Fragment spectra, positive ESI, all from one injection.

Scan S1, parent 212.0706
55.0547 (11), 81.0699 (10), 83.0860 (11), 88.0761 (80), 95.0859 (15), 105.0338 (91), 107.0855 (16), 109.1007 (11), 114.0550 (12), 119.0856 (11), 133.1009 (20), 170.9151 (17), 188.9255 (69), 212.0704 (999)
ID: By mass alone: 133.1009 C10H13+, 88.0761 C4H10NO+, 55.0547 C4H7+. Elutes at 3.8 min.

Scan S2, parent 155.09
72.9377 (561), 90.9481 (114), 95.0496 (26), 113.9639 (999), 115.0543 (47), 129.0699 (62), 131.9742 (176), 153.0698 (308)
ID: Likely inorganic or metal-containing ion. Elutes at 3.8 min.

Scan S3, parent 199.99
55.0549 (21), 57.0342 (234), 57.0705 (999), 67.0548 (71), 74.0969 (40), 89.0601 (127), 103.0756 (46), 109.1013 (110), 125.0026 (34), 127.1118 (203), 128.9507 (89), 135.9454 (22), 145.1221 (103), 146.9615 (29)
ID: Likely iron adduct ion: FeC4H13O3Cl+. A better scan would help confirm this. Elutes at 3.8 min.

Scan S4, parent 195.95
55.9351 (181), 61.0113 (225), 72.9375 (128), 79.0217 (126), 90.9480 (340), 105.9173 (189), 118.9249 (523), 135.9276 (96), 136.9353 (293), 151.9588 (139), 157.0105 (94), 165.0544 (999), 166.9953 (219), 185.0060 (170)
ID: Likely iron adduct ion: FeC4H4N4S+. Elutes at 3.8 min.

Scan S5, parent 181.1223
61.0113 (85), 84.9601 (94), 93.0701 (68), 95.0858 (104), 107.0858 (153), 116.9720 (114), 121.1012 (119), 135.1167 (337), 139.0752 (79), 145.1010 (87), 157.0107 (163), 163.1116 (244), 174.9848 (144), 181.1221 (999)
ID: By mass alone: 163.1116 C11H15O+, 135.1167 C10H15+, 121.1012 C9H13+, 107.0858 C8H11+, 95.0858 C7H11+, 93.0701 C7H9+. Elutes at 3.7 min.

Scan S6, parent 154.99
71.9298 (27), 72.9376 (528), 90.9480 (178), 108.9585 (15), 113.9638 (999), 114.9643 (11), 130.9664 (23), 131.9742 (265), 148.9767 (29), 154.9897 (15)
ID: Likely inorganic or metal-containing ion. Elutes at 3.8 min.

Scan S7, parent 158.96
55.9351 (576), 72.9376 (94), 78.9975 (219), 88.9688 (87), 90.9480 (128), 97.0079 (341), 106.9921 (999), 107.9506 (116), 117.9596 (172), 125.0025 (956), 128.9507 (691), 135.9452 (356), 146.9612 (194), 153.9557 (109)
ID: Likely inorganic or metal-containing ion. Elutes at 3.8 min.

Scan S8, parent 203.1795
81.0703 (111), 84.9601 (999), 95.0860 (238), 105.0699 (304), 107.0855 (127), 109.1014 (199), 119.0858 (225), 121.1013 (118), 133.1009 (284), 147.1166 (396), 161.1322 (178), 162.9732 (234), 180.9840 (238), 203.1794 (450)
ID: By mass alone: 161.1322 C12H17+, 147.1166 C11H15+, 133.1009 C10H13+, 121.1013 C9H13+, 119.0858 C9H11+, 109.1014 C8H13+, 107.0855 C8H11+, 105.0699 C8H9+, 95.0860 C7H11+, 81.0703 C6H9+. Elutes at 3.8 min.

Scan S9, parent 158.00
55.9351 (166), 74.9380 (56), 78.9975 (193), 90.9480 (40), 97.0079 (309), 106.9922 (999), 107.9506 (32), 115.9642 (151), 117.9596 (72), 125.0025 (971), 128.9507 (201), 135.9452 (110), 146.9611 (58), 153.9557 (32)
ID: Likely inorganic or metal-containing ion. Elutes at 3.8 min.

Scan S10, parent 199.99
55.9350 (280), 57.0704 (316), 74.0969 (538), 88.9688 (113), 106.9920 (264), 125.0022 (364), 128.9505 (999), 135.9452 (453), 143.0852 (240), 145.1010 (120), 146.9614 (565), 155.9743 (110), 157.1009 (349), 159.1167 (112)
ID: Likely iron adduct ion: FeC4H13O3Cl+. Elutes at 3.7 min.

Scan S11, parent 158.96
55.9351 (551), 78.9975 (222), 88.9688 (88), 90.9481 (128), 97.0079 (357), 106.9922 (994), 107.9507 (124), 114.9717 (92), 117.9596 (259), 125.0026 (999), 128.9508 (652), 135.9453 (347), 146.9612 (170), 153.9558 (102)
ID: Likely inorganic or metal-containing ion. Elutes at 3.8 min.

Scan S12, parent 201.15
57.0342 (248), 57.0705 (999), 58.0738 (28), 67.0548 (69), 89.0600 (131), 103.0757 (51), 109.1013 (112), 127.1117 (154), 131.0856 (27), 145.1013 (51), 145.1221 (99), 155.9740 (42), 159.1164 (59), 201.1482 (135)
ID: By mass alone: 145.1013 C11H13+, 127.1117 C8H15O+, 109.1013 C8H13+, 103.0757 C5H11O2+, 89.0600 C4H9O2+, 67.0548 C5H7+, 57.0705 C4H9+, 57.0342 C3H5O+. Elutes at 3.8 min.

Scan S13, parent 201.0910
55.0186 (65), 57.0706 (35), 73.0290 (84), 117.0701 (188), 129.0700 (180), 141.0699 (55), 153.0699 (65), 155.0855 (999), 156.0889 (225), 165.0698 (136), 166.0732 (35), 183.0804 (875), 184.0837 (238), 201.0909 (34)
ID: By mass alone: 155.0855 C12H11+, 141.0699 C11H9+, 129.0700 C10H9+, 117.0701 C9H9+, 73.0290 C3H5O2+. Elutes at 3.8 min.

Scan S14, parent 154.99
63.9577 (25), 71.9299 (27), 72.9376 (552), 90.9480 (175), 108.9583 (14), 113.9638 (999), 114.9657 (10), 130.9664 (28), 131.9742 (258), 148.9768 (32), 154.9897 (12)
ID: Likely inorganic or metal-containing ion. Elutes at 3.7 min.

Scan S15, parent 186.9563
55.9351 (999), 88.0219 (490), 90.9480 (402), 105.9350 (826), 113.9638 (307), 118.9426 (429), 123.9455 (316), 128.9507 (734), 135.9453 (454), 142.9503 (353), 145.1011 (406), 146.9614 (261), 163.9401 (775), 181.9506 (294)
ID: Likely inorganic or metal-containing ion. Elutes at 3.7 min.

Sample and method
Sample origin: Euphorbiaceae
Instrument: Q-Exactive Plus
Preparation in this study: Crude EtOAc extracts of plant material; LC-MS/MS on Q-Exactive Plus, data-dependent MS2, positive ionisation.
Sample: setting: New Caledonia; material: plant crude extract; method: Q-Exactive Plus, ddMS2, positive mode; extract: ethyl acetate
Dataset: New Caledonian Euphorbiaceae part2
Repository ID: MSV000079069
